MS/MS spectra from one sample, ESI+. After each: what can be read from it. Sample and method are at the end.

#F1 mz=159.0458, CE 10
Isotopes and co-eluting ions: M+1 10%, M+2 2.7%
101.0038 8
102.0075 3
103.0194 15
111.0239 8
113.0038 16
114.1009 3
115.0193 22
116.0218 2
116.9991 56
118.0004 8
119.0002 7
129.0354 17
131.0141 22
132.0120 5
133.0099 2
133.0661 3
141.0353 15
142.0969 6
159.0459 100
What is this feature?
Neutral losses: C2H4 to 131.0141, CH2O to 129.0354, C3H6 to 116.9991, C2H6O to 113.0038. RT = 579 s

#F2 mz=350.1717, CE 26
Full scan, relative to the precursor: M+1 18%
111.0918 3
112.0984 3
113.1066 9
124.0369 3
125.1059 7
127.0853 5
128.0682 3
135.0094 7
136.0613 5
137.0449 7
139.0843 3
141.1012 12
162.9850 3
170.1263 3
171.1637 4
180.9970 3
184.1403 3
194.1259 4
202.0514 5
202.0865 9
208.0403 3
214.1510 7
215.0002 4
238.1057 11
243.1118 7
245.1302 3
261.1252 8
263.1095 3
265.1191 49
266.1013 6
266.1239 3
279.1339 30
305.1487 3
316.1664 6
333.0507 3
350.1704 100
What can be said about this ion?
Candidate ion formulas, none certain: C14H28N3O5S+ (score 0.18, explains 67%). Fragments with one fitting formula: 141.1012 C7H13N2O+, 137.0449 C5H5N4O+, 127.0853 C6H11N2O+, 125.1059 C7H13N2+, 113.1066 C6H13N2+. RT = 579 s

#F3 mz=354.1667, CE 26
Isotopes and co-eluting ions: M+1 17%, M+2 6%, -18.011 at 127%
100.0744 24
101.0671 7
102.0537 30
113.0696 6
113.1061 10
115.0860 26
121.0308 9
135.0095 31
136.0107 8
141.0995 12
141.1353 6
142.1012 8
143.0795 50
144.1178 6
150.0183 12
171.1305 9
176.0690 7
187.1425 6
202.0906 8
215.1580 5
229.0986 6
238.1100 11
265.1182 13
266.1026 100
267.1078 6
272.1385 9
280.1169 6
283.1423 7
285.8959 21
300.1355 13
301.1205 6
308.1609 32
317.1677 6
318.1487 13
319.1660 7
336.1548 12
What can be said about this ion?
Neutral losses: H2O to 336.1548, CH2O2 to 308.1609, 3 H2O to 300.1355. Fragments with one fitting formula: 115.0860 C5H11N2O+, 113.1061 C6H13N2+, 113.0696 C5H9N2O+, 102.0537 C4H8NO2+, 100.0744 C5H10NO+. RT = 580 s

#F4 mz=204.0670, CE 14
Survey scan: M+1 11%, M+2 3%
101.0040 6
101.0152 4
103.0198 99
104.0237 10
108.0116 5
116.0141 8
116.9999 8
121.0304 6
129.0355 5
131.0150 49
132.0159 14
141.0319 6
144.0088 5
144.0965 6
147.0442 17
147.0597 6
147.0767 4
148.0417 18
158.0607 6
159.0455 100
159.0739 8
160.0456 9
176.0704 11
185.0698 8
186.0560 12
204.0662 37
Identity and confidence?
Candidate ion formulas, none certain: C8H14NO3S+ (score 0.92, explains 51%). If C8H14NO3S+: main product ions: 186.0560 C8H12NO2S+, 159.0455 C7H11O2S+, 148.0417 C5H10NO2S+, 131.0150 C5H7O2S+, 129.0355 C6H9OS+, 121.0304 C4H9O2S+, 116.9999 C4H5O2S+, 103.0198 C4H7OS+, 101.0040 C4H5OS+. Neutral losses: H2O to 186.0560, CH3NO to 159.0455. RT = 582 s

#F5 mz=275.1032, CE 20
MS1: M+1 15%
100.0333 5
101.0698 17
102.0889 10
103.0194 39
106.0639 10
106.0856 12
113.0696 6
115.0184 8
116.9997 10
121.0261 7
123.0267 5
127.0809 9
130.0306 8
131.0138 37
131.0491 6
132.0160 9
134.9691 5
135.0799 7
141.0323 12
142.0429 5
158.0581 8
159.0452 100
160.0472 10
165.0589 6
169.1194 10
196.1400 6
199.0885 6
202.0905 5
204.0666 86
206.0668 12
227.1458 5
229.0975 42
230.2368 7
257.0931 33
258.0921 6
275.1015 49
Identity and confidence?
Neutral losses: H2O to 257.0931, CH2O2 to 229.0975. Fragments with one fitting formula: 113.0696 C5H9N2O+, 106.0856 C4H12NO2+, 106.0639 C7H8N+, 101.0698 C4H9N2O+. RT = 582 s

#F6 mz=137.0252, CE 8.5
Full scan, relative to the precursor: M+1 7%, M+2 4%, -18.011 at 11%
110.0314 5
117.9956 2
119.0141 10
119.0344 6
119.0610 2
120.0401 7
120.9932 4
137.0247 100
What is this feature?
Neutral losses: H2O to 119.0141. RT = 582 s

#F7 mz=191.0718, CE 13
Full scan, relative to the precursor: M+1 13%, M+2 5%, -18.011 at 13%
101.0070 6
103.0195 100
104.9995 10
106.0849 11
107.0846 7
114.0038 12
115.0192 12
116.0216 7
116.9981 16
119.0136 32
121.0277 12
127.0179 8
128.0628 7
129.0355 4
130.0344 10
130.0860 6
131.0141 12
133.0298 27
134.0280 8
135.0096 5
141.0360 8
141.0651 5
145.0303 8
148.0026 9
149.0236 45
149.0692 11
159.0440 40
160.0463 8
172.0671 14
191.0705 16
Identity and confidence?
Unknown. RT = 583 s

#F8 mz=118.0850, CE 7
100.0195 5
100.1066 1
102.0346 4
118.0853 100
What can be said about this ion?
Composition C5H12NO2+; not identified further. A better scan would help confirm this. RT = 584 s

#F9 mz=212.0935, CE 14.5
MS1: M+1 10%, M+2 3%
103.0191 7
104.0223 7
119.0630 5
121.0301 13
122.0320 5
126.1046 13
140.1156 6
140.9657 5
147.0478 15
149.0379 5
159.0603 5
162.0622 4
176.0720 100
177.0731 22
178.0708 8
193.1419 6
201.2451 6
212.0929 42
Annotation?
Candidate ion formulas, none certain: C7H18NO4S+ (score 0.10, explains 23%). Neutral losses: 2 H2O to 176.0720, C3H9NO2 to 121.0301. RT = 586 s

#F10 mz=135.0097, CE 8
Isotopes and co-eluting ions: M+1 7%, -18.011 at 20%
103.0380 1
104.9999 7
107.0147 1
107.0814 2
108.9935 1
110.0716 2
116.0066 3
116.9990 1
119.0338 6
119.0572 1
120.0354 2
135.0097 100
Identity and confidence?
Neutral losses: H2O to 116.9990, CO to 107.0147, CH2O to 104.9999. Fragments with one fitting formula: 103.0380 C4H7O3+. RT = 586 s

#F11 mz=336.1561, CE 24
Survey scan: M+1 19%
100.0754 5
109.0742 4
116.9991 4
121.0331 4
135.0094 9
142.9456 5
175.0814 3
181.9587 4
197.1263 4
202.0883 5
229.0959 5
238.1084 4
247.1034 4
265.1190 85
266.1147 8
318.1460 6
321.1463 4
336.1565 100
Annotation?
Candidate ion formulas, none certain: C21H22NO3+ (score 0.50, explains 37%); C13H26N3O5S+ (score 0.48, explains 56%). Top candidate: [M+H]+ of C21H21NO3. If C21H22NO3+: peaks explained: 318.1460 C21H20NO2+, 266.1147 C17H16NO2+, 265.1190 C18H17O2+, 100.0754 C5H10NO+. RT = 586 s

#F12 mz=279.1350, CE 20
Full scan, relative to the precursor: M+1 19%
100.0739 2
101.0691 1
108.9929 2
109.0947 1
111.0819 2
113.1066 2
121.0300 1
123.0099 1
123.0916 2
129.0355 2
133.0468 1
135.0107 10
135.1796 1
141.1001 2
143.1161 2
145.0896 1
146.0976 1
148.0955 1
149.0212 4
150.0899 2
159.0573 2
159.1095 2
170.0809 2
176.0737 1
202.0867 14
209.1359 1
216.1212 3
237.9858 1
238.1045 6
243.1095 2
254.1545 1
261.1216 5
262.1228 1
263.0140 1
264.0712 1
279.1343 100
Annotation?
Fragments with one fitting formula: 148.0955 C6H14NO3+, 113.1066 C6H13N2+. RT = 587 s

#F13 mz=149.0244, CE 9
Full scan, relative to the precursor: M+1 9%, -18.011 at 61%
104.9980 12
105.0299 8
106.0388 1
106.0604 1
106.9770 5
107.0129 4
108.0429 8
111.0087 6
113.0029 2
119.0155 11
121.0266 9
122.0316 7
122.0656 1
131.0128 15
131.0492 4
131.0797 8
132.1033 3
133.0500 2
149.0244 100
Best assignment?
Neutral losses: H2O to 131.0128, 2 H2O to 113.0029, C2H2O to 107.0129, C3H6 to 106.9770. RT = 587 s

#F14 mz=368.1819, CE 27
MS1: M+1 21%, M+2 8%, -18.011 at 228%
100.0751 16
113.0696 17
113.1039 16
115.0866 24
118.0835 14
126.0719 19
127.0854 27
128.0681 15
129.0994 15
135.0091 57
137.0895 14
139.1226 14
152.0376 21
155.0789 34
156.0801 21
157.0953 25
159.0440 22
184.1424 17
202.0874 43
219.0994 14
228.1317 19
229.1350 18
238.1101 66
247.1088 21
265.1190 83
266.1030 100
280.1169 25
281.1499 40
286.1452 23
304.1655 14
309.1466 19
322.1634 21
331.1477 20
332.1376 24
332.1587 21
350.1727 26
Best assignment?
Neutral losses: CH2O2 + H2O to 304.1655. Fragments with one fitting formula: 157.0953 C7H13N2O2+, 127.0854 C6H11N2O+, 113.0696 C5H9N2O+, 100.0751 C5H10NO+. RT = 588 s

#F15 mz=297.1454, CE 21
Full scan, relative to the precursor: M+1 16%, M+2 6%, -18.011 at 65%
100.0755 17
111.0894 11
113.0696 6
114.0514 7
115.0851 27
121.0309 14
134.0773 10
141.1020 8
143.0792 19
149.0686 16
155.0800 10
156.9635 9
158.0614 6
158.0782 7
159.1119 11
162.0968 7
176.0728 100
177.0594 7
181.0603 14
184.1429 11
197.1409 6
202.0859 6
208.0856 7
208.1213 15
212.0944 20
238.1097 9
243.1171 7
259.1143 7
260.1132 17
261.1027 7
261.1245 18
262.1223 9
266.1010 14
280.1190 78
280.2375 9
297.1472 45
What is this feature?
Candidate ion formulas, none certain: C11H25N2O5S+ (score 0.55, explains 44%). Top candidate: [M+H]+ of C11H24N2O5S. If C11H25N2O5S+: main product ions: 280.1190 C11H22NO5S+, 261.1245 C11H21N2O3S+, 176.0728 C7H14NO2S+, 159.1119 C7H15N2O2+, 158.0614 C7H12NOS+, 155.0800 C7H11N2O2+, 149.0686 C8H9N2O+, 141.1020 C7H13N2O+, 121.0309 C4H9O2S+, 115.0851 C5H11N2O+, 113.0696 C5H9N2O+, 100.0755 C5H10NO+. Neutral losses: NH3 to 280.1190, 2 H2O to 261.1245. RT = 590 s

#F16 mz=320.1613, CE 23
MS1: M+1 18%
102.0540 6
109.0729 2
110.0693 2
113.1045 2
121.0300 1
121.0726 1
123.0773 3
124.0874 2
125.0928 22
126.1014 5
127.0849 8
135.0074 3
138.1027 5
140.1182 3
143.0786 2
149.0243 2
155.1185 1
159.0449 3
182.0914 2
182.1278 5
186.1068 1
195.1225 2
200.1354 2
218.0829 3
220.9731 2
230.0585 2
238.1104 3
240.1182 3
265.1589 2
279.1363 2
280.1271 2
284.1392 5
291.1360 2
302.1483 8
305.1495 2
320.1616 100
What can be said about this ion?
Neutral losses: 2 H2O to 284.1392. Fragments with one fitting formula: 126.1014 C6H12N3+, 102.0540 C4H8NO2+. RT = 590 s

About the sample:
Organism or sample type: Homo sapiens
Instrument: Agilent 6550 QTOF
Method: HILIC positive mode
Material: follicular fluid
Sample: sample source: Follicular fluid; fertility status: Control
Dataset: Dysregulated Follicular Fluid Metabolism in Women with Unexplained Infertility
